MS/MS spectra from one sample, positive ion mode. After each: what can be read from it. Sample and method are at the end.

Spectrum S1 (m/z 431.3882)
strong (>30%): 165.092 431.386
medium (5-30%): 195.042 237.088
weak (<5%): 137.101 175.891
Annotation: Tentative formulas, best first: C29H51O2+, score 0.10. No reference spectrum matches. Retention time: 402 s.

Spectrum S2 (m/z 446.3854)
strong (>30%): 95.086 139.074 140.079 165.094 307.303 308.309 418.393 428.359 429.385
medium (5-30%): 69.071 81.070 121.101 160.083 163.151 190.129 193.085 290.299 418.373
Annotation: Losses from the precursor: CO to 418.393. By mass alone: 95.086 C7H11+, 81.070 C6H9+, 69.071 C5H9+. No formula scored well. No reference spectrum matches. Retention time: 359 s.

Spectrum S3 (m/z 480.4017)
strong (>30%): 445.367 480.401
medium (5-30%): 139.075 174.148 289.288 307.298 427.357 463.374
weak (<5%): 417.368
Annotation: Losses from the precursor: H2O + NH3 to 445.367. Tentative formulas, best first: C29H54NO4+, score 0.83. If C29H54NO4+: assigned ions: 445.367 C29H49O3+, 427.357 C29H47O2+, 139.075 C8H11O2+. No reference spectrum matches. Retention time: 307 s.

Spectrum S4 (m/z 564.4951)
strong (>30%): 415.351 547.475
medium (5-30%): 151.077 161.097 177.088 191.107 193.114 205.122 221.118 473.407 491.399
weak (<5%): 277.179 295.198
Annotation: Ion C35H66NO4+, likely [M+NH4]+ of C35H62O4; structure open. This scan alone may not settle the call. Retention time: 441 s.
Peak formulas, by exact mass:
  161.097 = C11H13O+
  191.107 = C12H15O2+
  205.122 = C13H17O2+
  221.118 = C13H17O3+
  277.179 = C17H25O3+
  547.475 = C35H63O4+ (loss of NH3)
Structure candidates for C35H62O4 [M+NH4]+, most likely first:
  CCCCCCCCCCCCCCCCCCOC(=O)CC(O)c1cc(C(C)(C)C)c(O)c(C(C)(C)C)c1, p=0.23
  CCCCCCCCCCCCCCCCCCOC(=O)C(CO)c1cc(C(C)(C)C)c(O)c(C(C)(C)C)c1, p=0.03
  CCCCCCCCCCCCCCCCCCOC(=O)C(O)Cc1cc(C(C)(C)C)c(O)c(C(C)(C)C)c1, p=0.03
  CCCCCCCCCCCCCCCCCCOC(=O)CCc1cc(C(C)(C)C)c(OO)c(C(C)(C)C)c1, p=0.03
  other, p=0.68

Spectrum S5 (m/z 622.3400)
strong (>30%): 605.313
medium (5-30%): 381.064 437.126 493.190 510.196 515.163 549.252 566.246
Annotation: Tentative formulas, best first: C27H53NNaO13+, score 0.10. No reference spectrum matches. Retention time: 314 s.

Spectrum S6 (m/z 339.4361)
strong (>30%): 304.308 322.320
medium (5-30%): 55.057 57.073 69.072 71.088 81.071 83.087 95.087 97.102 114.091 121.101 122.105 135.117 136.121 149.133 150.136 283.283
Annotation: By mass alone: 135.117 C10H15+, 121.101 C9H13+, 97.102 C7H13+, 95.087 C7H11+, 83.087 C6H11+. No formula scored well. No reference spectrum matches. Retention time: 275 s.

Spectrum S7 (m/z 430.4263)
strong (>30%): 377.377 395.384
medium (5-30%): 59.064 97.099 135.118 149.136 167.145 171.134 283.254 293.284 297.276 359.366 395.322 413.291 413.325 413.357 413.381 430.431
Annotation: By mass alone: 167.145 C11H19O+, 135.118 C10H15+. No formula scored well. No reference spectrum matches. Retention time: 229 s.

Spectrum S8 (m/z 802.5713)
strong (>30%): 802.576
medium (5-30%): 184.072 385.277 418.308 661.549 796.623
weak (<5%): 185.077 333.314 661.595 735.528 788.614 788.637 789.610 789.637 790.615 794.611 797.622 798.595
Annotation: Ion formula probably C47H81NO7P+. This scan alone may not settle the call. Retention time: 434 s.
Peak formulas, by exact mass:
  385.277 = C25H37O3+
  418.308 = C22H45NO4P+
  661.595 = C46H77O2+
  802.576 = C47H81NO7P+ (precursor)

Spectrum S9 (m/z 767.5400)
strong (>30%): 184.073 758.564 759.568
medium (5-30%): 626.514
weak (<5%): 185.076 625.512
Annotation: Ion formula probably C43H77NO8P+. The selected precursor is its M+1 isotope peak. Retention time: 380 s.

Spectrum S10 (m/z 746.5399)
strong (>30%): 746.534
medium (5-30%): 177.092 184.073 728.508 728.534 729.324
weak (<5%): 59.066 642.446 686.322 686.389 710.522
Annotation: Losses from the precursor: H2O to 728.534, 2 H2O to 710.522. No formula scored well. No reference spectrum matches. Retention time: 215 s.

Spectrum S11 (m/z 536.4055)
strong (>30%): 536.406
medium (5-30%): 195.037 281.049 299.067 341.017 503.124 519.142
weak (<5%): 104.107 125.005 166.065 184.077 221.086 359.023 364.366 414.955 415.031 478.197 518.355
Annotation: Ion formula probably C28H59NO6P+. Retention time: 223 s.

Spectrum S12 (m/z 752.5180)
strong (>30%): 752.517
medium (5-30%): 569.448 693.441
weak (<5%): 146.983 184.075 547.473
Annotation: Ion formula C40H76NNaO8P+; adduct and structure open. Retention time: 338 s.

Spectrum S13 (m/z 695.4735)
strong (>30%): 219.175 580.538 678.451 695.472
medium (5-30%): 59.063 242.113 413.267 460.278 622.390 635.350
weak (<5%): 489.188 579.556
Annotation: Ion formula probably C40H63N4O6+. Retention time: 248 s.
Peak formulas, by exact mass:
  219.175 = C15H23O+
  413.267 = C21H37N2O6+
  622.390 = C36H52N3O6+ (loss of C4H11N)
  678.451 = C40H60N3O6+ (loss of NH3)
  695.472 = C40H63N4O6+ (precursor)

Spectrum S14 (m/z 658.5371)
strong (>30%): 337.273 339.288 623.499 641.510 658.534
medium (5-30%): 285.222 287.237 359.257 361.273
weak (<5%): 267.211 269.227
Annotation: Tentative formulas, best first: C36H72N3O7+, score 0.23. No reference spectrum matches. Retention time: 443 s.

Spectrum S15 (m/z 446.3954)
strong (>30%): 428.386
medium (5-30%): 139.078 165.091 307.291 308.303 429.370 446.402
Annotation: Ion formula probably C29H52NO2+. This scan alone may not settle the call. Retention time: 309 s.

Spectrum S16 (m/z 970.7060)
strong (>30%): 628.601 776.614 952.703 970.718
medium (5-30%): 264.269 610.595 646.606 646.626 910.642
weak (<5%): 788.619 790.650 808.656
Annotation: Losses from the precursor: H2O to 952.703, C12H20O10 to 646.606. No formula scored well. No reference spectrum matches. Retention time: 439 s.

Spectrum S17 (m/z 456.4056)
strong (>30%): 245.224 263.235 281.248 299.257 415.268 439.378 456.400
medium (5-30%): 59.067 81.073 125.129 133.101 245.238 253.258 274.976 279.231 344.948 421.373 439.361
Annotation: Losses from the precursor: H2O + NH3 to 421.373. No formula scored well. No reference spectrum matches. Retention time: 255 s.

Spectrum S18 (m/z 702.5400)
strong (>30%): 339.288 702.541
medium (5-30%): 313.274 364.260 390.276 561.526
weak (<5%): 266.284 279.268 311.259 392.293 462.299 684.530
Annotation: Ion formula C39H77NO7P+; adduct and structure open. Class: Glycerophospholipids. Retention time: 431 s.
Peak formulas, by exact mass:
  266.284 = C18H36N+
  279.268 = C19H35O+
  311.259 = C19H35O3+
  313.274 = C19H37O3+
  364.260 = C18H39NO4P+
  390.276 = C20H41NO4P+
  392.293 = C20H43NO4P+
  462.299 = C23H45NO6P+
  561.526 = C37H69O3+
  702.541 = C39H77NO7P+ (precursor)

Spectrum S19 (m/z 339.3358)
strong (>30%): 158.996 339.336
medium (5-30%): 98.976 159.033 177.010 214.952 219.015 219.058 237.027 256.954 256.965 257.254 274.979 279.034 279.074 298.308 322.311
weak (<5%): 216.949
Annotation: Ion formula C21H43N2O+; adduct and structure open. Some main peaks are unassigned, so the spectrum may be mixed. Retention time: 219 s.

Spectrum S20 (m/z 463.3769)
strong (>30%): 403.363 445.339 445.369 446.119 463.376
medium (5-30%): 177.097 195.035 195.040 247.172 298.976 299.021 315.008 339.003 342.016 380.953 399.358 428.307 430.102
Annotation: Losses from the precursor: H2O to 445.369. No formula scored well. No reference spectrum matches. Retention time: 306 s.

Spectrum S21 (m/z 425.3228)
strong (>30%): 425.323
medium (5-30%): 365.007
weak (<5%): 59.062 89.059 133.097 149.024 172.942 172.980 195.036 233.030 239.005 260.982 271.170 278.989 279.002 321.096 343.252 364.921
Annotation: Ion formula probably C23H46NaO5+. This ion alone may not settle the call. Retention time: 214 s.

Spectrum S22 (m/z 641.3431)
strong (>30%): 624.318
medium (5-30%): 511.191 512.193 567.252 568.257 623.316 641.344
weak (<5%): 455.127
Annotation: Losses from the precursor: NH3 to 624.318. Tentative formulas, best first: C39H46N4NaO3+, score 0.08. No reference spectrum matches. Retention time: 289 s.

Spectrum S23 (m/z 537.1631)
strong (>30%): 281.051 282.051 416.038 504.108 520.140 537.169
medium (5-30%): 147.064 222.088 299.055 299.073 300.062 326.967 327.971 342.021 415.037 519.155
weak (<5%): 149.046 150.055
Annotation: Losses from the precursor: NH3 to 520.140, H2O to 519.155. No formula scored well. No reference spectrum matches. Retention time: 423 s.

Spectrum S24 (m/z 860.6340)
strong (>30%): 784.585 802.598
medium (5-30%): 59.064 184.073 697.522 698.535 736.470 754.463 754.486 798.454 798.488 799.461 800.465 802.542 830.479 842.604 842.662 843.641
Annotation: Ion formula probably C47H91NO10P+. Retention time: 310 s.
Peak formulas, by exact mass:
  184.073 = C5H15NO4P+
  697.522 = C40H74O7P+
  698.535 = C36H77NO9P+
  784.585 = C44H83NO8P+ (loss of C3H8O2)
  802.598 = C44H85NO9P+ (loss of C3H6O)
  842.604 = C47H87O10P+•

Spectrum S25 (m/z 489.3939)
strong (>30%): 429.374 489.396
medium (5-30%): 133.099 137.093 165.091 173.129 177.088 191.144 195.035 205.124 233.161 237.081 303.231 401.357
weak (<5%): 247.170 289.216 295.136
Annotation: Ion formula C31H53O4+; adduct and structure open. This scan alone may not settle the call. Retention time: 346 s.
Peak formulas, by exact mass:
  165.091 = C10H13O2+
  191.144 = C13H19O+
  205.124 = C13H17O2+
  247.170 = C16H23O2+
  289.216 = C19H29O2+
  303.231 = C20H31O2+
  429.374 = C29H49O2+ (loss of C2H4O2)
  489.396 = C31H53O4+ (precursor)

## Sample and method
Sample metadata: method: positive ion mode; run type: pooled QC
Study: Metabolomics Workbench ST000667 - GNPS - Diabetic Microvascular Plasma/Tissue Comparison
